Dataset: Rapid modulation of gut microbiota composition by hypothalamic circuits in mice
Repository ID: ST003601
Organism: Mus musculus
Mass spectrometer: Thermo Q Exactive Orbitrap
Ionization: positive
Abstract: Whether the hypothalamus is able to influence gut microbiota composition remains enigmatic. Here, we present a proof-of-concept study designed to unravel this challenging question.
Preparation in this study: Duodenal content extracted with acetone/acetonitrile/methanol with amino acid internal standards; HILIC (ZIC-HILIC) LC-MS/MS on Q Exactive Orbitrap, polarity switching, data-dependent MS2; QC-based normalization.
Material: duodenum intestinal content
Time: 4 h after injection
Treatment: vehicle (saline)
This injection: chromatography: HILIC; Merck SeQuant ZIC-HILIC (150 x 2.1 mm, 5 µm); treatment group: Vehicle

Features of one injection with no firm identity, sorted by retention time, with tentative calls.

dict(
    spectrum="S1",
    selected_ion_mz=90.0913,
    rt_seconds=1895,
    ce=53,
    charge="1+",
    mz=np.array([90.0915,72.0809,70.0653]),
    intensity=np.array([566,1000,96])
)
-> [M+H]+ of C4H11NO, probably Dimethylethanolamine, CN(C)CCO. Likely class: Organonitrogen compounds.
Possible structures for C4H11NO [M+H]+ (probability): Dimethylethanolamine, CN(C)CCO, p=77% | something else, p=23%
Annotated peaks: 90.0915 = C4H12NO+ precursor | 72.0809 = C4H10N+ (loss of H2O)

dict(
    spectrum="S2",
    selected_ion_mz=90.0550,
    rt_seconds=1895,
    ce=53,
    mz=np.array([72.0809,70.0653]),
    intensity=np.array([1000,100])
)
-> Ion formula C3H8NO2+; adduct and structure open. Much of the strong signal is not assigned to this ion. The spectrum may be mixed.

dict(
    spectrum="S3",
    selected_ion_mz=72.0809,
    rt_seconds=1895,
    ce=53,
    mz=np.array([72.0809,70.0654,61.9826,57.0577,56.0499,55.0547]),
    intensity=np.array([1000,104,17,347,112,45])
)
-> Ion formula C4H10N+; adduct and structure open.
Annotated peaks: 72.0809 = C4H10N+ precursor | 56.0499 = C3H6N+ (loss of CH4) | 55.0547 = C4H7+ (loss of NH3)

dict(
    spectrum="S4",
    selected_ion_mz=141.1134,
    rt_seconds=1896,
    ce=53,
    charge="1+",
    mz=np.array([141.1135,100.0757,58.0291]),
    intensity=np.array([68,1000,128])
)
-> Ion formula probably C6H13N4+.

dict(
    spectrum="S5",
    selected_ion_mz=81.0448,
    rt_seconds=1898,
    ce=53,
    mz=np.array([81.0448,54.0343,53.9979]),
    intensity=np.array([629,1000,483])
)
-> Ion C4H5N2+, likely [M+H]+ of C4H4N2; structure open.
Possible structures for C4H4N2 [M+H]+ (probability): Pyrimidine, c1cncnc1, p=29% | Pyridazine, c1ccnnc1, p=7% | Pyrazine, c1cnccn1, p=7% | something else, p=57%
Annotated peaks: 81.0448 = C4H5N2+ precursor | 54.0343 = C3H4N+ (loss of HCN)

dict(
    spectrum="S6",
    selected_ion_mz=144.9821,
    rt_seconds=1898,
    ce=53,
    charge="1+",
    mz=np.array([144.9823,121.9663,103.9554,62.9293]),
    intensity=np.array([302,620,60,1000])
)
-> Reads as inorganic or metal-containing ion.

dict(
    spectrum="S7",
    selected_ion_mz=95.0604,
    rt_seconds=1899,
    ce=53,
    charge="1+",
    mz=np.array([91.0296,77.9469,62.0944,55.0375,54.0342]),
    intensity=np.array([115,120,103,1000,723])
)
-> Ion formula probably C5H7N2+. Much of the strong signal is not assigned to this ion.

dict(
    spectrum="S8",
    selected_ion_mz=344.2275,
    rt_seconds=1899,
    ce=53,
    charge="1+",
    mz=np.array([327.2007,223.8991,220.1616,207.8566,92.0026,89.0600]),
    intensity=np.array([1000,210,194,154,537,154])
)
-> [M+NH4]+ of C14H30O8, probably heptaethylene glycol, OCCOCCOCCOCCOCCOCCOCCO. This scan alone may not settle the call.
Possible structures for C14H30O8 [M+NH4]+ (probability): heptaethylene glycol, OCCOCCOCCOCCOCCOCCOCCO, p=81% | something else, p=19%
Annotated peaks: 327.2007 = C14H31O8+ (loss of NH3) | 89.0600 = C4H9O2+ from *CCOCCO

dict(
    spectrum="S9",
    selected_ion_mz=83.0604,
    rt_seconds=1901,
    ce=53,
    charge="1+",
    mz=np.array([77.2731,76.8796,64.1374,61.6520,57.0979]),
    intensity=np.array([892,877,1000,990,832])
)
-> Ion formula C4H7N2+; adduct and structure open. This scan alone may not settle the call. Much of the strong signal is not assigned to this ion.

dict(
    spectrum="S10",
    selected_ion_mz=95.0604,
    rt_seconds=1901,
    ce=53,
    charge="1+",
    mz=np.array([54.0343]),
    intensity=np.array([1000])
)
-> Ion formula C5H7N2+; adduct and structure open.
Annotated peaks: 54.0343 = C3H4N+ (loss of C2H3N)

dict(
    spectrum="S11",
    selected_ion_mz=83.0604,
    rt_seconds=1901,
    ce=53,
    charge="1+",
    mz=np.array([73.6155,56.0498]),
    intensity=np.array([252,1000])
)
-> Ion C4H7N2+, likely [M+H]+ of C4H6N2; structure open. This scan alone may not settle the call.
Possible structures for C4H6N2 [M+H]+ (probability): Fomepizole, Cc1cn[nH]c1, p=33% | 1-Methylimidazole, Cn1ccnc1, p=7% | 4-methylimidazole, Cc1cnc[nH]1, p=3% | something else, p=57%
Annotated peaks: 56.0498 = C3H6N+ (loss of HCN)

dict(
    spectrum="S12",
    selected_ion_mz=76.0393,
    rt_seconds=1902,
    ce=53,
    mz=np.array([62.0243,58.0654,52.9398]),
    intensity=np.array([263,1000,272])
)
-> Ion C2H6NO2+, likely [M+H]+ of C2H5NO2; structure open. Much of the strong signal is not assigned to this ion.

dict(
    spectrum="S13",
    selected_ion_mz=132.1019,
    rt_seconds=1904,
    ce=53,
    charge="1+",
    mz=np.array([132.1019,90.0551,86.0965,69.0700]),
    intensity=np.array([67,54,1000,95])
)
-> [M+H]+ of C6H13NO2; a weak lead is Leucine, CC(C)CC(N)C(=O)O or something close to it. Likely class: Carboxylic acids and derivatives.
Possible structures for C6H13NO2 [M+H]+ (probability): Leucine, CC(C)CC(N)C(=O)O, p=54% | Isoleucine, CCC(C)C(N)C(=O)O, p=6% | something else, p=40%
Annotated peaks: 132.1019 = C6H14NO2+ precursor | 90.0551 = C3H8NO2+ (loss of C3H6) | 86.0965 = C5H12N+ (loss of CH2O2) | 69.0700 = C5H9+ (loss of CH5NO2)

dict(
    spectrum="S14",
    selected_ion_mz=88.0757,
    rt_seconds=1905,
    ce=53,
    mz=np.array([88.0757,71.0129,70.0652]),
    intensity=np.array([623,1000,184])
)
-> Ion C4H10NO+, likely [M+H]+ of C4H9NO; structure open. The spectrum may be mixed.

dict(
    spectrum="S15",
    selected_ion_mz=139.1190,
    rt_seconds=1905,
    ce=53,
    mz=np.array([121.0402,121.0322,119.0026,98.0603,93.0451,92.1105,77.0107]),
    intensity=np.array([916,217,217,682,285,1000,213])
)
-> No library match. No confident formula.

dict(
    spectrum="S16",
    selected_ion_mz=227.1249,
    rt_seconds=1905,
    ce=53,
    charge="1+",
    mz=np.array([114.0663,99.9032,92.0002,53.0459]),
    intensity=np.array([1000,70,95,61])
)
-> Ion formula C8H15N6O2+; adduct and structure open. This scan alone may not settle the call.
Annotated peaks: 114.0663 = C4H8N3O+
